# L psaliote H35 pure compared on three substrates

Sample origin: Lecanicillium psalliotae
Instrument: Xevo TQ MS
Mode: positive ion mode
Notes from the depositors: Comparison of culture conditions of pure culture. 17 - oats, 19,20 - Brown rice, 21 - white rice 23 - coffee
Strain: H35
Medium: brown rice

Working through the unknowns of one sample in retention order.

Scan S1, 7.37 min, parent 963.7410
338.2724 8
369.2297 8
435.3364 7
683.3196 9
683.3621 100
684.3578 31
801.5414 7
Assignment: Tentative composition C62H100NaO6+. This ion alone may not settle the call.

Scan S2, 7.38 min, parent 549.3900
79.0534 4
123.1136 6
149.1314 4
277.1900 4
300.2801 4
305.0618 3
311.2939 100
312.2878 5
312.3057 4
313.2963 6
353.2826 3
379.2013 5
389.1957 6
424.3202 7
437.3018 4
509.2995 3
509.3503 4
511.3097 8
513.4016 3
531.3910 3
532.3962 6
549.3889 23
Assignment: Ranked ion formulas (unconfirmed): C31H53N2O6+ (score 0.08, explains 37%). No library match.

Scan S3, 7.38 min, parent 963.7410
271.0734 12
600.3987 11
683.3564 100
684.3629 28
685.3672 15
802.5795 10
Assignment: Tentative composition C62H100NaO6+. This ion alone may not settle the call.
